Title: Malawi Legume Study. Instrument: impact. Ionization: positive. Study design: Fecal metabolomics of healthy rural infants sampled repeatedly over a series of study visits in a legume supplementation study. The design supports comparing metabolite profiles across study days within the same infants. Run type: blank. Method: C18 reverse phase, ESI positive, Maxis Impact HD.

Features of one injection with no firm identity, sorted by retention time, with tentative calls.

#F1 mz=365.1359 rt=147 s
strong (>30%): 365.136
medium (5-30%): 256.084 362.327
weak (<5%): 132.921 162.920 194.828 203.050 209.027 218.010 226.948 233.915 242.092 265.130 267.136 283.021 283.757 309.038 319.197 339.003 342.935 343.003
Ion formula C20H22NaO5+; adduct and structure open. This ion alone may not settle the call.

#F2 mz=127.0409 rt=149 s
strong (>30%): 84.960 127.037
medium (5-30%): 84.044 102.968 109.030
Reads as inorganic or metal-containing ion.

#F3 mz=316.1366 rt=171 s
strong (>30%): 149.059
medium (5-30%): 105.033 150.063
Ion formula probably C12H23NNaO7+. This spectrum alone may not be enough to confirm it.
Assigned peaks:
105.033 = C7H5O+
149.059 = C9H9O2+

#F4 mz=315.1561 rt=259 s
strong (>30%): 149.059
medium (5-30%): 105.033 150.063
Candidate ion formulas, none certain: C14H23N2O6+ (47% of fragment height). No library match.

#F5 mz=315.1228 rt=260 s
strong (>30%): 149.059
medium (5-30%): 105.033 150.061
[M+H]+ of C18H18O5, probably Diethylene glycol dibenzoate, O=C(OCCOCCOC(=O)c1ccccc1)c1ccccc1. A better scan would help confirm this.
Chance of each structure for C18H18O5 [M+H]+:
Diethylene glycol dibenzoate, O=C(OCCOCCOC(=O)c1ccccc1)c1ccccc1, p=0.82
not listed, p=0.18
Assigned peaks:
105.033 = C7H5O+ benzoyl
149.059 = C9H9O2+ (*CCOC(=O)c1ccccc1)

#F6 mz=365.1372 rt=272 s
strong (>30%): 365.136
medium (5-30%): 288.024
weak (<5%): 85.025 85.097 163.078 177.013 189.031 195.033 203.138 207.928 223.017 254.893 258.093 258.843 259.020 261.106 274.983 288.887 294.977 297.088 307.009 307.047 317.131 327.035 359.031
Ion formula probably C20H22NaO5+. This ion alone may not settle the call.

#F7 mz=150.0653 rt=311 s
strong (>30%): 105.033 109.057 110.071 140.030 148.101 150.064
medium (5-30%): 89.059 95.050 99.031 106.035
Small ions: 95.050 C6H7O+, 89.059 C4H9O2+. Possible markers: 89.059 (polyethylene glycol unit). Formula: undetermined. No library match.

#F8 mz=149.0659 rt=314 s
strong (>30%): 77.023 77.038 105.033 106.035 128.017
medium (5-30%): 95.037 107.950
Small ions: 77.023 C2H5O3+. Formula: undetermined. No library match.

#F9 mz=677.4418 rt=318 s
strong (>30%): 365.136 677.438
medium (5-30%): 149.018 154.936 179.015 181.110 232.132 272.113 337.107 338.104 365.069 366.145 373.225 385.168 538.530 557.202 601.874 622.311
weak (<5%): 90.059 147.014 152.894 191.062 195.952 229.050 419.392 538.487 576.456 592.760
Ion formula probably C42H61O7+.
Assigned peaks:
229.050 = C13H9O4+
337.107 = C20H17O5+
365.136 = C22H21O5+
385.168 = C22H25O6+
677.438 = C42H61O7+ (precursor)

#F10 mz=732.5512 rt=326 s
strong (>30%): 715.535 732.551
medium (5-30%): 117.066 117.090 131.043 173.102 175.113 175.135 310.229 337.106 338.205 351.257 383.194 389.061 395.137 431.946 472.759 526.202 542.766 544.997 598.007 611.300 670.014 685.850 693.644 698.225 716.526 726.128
Ion formula probably C36H78NO13+. A better scan would help confirm this.

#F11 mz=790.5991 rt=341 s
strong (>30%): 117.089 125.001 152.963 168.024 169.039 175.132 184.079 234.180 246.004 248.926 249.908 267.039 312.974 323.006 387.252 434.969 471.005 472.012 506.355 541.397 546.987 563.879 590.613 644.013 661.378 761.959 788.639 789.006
Ion formula probably C43H85NO9P+. This ion alone may not settle the call. Much of the strong signal is not assigned to this ion.

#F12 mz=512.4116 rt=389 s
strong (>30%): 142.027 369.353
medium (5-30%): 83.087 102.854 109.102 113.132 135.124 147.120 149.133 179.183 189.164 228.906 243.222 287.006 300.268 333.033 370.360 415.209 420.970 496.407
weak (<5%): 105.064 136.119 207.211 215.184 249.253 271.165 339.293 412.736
[M+NH4]+ of C26H54O8; a weak lead is Dodecylheptaglycol, CCCCCCCCCCCCOCCOCCOCCOCCOCCOCCOCCO or something close to it. A better scan would help confirm this.
Chance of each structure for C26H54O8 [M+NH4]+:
Dodecylheptaglycol, CCCCCCCCCCCCOCCOCCOCCOCCOCCOCCOCCO, p=0.53
not listed, p=0.47
Assigned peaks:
109.102 = C8H13+
113.132 = C8H17+
149.133 = C11H17+
189.164 = C14H21+
207.211 = C15H27+

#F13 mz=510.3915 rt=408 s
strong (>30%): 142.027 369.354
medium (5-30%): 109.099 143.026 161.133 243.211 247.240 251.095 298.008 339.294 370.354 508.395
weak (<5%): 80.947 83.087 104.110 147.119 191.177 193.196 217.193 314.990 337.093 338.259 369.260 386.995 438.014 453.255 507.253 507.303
Ion formula probably C26H57NO6P+.
Assigned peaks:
142.027 = C2H9NO4P+
161.133 = C12H17+
193.196 = C14H25+
243.211 = C18H27+

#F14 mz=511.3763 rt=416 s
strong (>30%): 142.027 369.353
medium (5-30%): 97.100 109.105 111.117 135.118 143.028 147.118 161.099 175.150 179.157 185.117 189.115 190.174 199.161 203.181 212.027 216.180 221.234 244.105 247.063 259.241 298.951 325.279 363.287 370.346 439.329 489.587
Ion formula probably C29H53NO4P+. What was isolated is the M+1 isotope of that ion.

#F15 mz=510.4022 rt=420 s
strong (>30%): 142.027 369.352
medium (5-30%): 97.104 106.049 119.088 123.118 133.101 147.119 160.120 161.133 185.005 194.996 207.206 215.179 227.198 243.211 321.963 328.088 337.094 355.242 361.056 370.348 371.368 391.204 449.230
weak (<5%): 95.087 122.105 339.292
Small ions: 161.133 C12H17+, 133.101 C10H13+, 123.118 C9H15+, 106.049 C3H8NO3+. Formula: undetermined. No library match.
